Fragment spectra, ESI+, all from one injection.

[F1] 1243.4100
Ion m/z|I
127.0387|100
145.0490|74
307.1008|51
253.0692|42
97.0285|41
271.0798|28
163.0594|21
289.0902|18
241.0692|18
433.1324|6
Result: Small ions: 127.0387 C6H7O3+, 97.0285 C5H5O2+. No formula scored well. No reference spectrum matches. Elutes at 5.0 min.

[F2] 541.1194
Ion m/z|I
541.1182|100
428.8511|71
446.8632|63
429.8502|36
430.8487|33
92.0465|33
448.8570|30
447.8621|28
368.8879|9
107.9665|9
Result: No formula scored well. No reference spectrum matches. Elutes at 5.1 min.

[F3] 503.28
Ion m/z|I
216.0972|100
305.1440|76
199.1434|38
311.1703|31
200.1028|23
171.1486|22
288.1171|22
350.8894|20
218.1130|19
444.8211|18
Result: No formula scored well. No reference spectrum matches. Elutes at 5.4 min.

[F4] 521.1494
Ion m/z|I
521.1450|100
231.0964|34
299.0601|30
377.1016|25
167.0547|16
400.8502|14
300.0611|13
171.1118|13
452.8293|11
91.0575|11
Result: No formula scored well. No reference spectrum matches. Elutes at 5.5 min.

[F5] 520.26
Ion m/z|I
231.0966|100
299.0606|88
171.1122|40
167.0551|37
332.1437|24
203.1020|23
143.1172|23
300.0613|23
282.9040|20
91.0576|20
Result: No formula scored well. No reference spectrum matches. Elutes at 5.5 min.

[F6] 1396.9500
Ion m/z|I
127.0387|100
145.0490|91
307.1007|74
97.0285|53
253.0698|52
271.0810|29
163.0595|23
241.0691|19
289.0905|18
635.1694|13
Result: Small ions: 127.0387 C6H7O3+, 97.0285 C5H5O2+. No formula scored well. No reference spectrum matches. Elutes at 5.8 min.

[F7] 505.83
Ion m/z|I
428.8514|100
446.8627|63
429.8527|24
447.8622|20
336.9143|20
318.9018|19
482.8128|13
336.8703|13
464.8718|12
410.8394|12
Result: Likely inorganic or metal-containing ion. Estimated probability 0.80. Elutes at 5.9 min.

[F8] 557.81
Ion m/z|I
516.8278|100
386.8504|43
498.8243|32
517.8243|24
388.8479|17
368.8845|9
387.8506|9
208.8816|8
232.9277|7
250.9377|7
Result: Likely inorganic or metal-containing ion. Estimated probability 0.65. Elutes at 5.9 min.

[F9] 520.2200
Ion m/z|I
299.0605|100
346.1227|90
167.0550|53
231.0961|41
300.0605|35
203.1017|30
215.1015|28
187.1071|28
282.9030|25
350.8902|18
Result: No formula scored well. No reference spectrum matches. Elutes at 6.0 min.

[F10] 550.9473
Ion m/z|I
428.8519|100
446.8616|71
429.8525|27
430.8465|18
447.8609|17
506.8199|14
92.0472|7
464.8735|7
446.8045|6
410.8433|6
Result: Likely inorganic or metal-containing ion. Estimated probability 0.65. Elutes at 6.1 min.

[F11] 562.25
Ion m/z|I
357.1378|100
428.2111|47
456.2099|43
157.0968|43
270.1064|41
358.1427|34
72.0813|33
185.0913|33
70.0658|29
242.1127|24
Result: Small ions: 157.0968 C7H13N2O2+, 72.0813 C4H10N+, 70.0658 C4H8N+. No formula scored well. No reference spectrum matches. Elutes at 6.3 min.

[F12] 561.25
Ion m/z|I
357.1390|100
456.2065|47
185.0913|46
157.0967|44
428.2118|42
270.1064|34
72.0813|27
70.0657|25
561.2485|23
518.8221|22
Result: Small ions: 72.0813 C4H10N+, 70.0657 C4H8N+. No formula scored well. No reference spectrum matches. Elutes at 6.3 min.

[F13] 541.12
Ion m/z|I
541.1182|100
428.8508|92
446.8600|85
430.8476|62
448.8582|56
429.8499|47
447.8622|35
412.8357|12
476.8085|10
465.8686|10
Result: No formula scored well. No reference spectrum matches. Elutes at 6.6 min.

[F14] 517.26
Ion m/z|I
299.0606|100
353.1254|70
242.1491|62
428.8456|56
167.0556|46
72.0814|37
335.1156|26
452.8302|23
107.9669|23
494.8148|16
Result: Small ions: 72.0814 C4H10N+. No formula scored well. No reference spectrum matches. Elutes at 6.7 min.

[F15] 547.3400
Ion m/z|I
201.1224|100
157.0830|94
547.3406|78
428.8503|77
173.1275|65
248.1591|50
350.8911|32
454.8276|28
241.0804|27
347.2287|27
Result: No formula scored well. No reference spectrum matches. Elutes at 6.9 min.

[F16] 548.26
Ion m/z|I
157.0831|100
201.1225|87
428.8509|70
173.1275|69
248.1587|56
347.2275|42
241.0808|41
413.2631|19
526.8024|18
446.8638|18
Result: No formula scored well. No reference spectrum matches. Elutes at 6.9 min.

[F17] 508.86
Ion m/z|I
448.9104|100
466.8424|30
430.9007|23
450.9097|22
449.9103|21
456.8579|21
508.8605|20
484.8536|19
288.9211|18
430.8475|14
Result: Likely inorganic or metal-containing ion. Estimated probability 0.65. Elutes at 6.9 min.

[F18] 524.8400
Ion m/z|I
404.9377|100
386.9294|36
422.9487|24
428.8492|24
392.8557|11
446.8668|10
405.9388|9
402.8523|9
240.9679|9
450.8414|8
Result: Likely inorganic or metal-containing ion. Estimated probability 0.65. Elutes at 6.9 min.

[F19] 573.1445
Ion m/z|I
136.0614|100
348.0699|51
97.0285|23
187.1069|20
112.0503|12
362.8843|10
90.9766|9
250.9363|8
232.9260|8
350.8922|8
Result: Small ions: 112.0503 C4H6N3O+, 97.0285 C5H5O2+. No formula scored well. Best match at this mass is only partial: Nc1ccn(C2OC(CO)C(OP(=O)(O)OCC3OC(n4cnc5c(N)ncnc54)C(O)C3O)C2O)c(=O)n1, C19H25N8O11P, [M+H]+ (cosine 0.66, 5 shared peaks). Elutes at 7.0 min.

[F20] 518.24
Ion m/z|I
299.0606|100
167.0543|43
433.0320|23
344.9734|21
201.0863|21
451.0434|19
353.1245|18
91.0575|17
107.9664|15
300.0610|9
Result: No formula scored well. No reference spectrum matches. Elutes at 7.1 min.

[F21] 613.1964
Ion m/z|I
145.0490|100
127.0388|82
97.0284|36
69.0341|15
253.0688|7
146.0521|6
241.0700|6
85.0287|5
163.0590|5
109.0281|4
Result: Small ions: 127.0388 C6H7O3+, 97.0284 C5H5O2+, 85.0287 C4H5O2+, 69.0341 C4H5O+. No formula scored well. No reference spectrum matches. Elutes at 7.4 min.

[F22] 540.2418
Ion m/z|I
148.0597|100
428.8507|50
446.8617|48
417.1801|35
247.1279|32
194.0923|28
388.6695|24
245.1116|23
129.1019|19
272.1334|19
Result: No formula scored well. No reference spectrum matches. Elutes at 7.5 min.

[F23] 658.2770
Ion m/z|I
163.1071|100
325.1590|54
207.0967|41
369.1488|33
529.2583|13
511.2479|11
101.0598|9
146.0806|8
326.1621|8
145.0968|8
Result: Small ions: 163.1071 C6H15N2O3+, 146.0806 C6H12NO3+, 145.0968 C6H13N2O2+, 101.0598 C5H9O2+. No formula scored well. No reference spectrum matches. Elutes at 7.5 min.

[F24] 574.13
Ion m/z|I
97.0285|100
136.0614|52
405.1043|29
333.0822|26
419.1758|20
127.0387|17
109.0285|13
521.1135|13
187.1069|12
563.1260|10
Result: Small ions: 109.0285 C6H5O2+, 97.0285 C5H5O2+. No formula scored well. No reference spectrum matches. Elutes at 7.5 min.

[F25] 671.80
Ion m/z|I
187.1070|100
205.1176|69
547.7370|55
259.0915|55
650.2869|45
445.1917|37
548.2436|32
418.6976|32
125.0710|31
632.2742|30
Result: Small ions: 125.0710 C6H9N2O+. No formula scored well. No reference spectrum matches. Elutes at 7.5 min.

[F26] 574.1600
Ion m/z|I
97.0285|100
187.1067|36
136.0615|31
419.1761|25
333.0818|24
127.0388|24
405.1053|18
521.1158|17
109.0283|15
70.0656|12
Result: Small ions: 127.0388 C6H7O3+, 109.0283 C6H5O2+, 97.0285 C5H5O2+, 70.0656 C4H8N+. No formula scored well. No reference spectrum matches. Elutes at 7.5 min.

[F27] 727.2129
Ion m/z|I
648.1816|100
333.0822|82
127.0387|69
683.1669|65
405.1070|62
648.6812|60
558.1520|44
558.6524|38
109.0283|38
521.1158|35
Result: Small ions: 127.0387 C6H7O3+, 109.0283 C6H5O2+. No formula scored well. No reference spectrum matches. Elutes at 7.6 min.

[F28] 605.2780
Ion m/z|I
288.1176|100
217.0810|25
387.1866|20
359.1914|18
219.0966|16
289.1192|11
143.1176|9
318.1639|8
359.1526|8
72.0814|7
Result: Small ions: 143.1176 C7H15N2O+, 72.0814 C4H10N+. No formula scored well. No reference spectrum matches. Elutes at 7.6 min.

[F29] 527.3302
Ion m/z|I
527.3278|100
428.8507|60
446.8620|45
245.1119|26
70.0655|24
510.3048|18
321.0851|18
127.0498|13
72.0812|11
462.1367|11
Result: Small ions: 127.0498 C5H7N2O2+, 72.0812 C4H10N+, 70.0655 C4H8N+. No formula scored well. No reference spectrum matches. Elutes at 7.6 min.

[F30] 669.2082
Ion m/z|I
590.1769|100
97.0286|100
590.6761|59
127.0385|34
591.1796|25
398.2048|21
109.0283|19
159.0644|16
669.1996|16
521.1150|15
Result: Small ions: 109.0283 C6H5O2+, 97.0286 C5H5O2+. No formula scored well. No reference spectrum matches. Elutes at 7.6 min.

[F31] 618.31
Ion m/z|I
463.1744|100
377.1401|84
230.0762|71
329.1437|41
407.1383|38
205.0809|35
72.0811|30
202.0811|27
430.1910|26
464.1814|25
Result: Small ions: 72.0811 C4H10N+. No formula scored well. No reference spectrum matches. Elutes at 7.6 min.

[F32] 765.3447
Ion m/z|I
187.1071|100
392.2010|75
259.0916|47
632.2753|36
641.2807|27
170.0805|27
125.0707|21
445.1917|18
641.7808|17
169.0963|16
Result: Small ions: 125.0707 C6H9N2O+. No formula scored well. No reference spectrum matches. Elutes at 7.6 min.

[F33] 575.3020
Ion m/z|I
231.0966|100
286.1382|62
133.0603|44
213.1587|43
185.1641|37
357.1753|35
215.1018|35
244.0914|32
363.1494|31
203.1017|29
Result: No formula scored well. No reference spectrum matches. Elutes at 7.7 min.

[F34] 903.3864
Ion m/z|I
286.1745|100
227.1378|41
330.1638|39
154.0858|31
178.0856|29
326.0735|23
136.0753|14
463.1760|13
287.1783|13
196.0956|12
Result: No formula scored well. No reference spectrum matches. Elutes at 7.7 min.

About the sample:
Organism: Nostoc punctiforme
MS platform: Q Exactive
Preparation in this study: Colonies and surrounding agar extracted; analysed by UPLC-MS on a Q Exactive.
This injection: genotype: pks2 knockout; strain: ATCC 29133 (PCC 73102); extract: agar surrounding colonies
Dataset: Nostoc punctiforme ATCC 29133
Accession: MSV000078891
